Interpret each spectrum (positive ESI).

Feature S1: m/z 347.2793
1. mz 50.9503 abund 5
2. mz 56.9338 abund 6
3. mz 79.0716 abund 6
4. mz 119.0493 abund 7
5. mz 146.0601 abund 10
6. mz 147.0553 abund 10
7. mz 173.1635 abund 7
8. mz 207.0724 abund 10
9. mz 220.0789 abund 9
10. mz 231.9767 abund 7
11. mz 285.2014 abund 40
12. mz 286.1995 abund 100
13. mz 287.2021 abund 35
Ion formula probably C19H39O5+. Another ion of the same compound would help confirm this. Much of the strong signal is not assigned to this ion. It comes off at 5.1 min.

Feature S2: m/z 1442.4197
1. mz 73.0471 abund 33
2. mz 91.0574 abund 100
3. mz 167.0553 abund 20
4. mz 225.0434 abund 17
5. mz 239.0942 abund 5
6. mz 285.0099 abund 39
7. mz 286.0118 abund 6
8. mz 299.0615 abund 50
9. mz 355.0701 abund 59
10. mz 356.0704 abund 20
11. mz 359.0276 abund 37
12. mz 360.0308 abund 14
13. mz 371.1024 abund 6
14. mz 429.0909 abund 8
Likely siloxane background ion. It comes off at 11.7 min.

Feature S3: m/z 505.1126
1. mz 50.0253 abund 4
2. mz 70.0656 abund 8
3. mz 84.0815 abund 7
4. mz 88.9484 abund 5
5. mz 118.8411 abund 6
6. mz 160.8472 abund 8
7. mz 163.0395 abund 20 "C9H7O3+"
8. mz 247.0602 abund 84 "C13H11O5+"
9. mz 259.0598 abund 100 "C14H11O5+"
10. mz 355.7322 abund 6
11. mz 487.3131 abund 7
Ion formula probably C27H21O10+. It comes off at 4.9 min.
Candidates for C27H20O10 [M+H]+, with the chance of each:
  O=c1oc(C=Cc2ccc(O)c(O)c2)cc(O)c1Cc1c(O)cc(C=Cc2ccc(O)c(O)c2)oc1=O 0.08
  O=c1oc(C=Cc2ccc(O)c(O)c2)cc(O)c1Cc1c(O)cc(C=Cc2ccc(O)cc2O)oc1=O (in silico) 0.04
  something else 0.88

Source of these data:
Sample origin: Mus musculus
Acquired on: Q Exactive
Preparation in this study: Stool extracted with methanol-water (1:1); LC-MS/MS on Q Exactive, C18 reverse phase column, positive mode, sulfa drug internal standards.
Treatment: BBS (control)
Material: stool
Extract: methanol-water (1:1)
Strain: C57BL/6N
Time: surgery
Latitude and longitude as deposited: 42.06 N, 87.67 W
Sleep: sleep deprivation
Method: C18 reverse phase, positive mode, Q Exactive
Project: ONR Primary - Stool
Tags: sleep, GNPS, ONR, Stool, Metabolomics
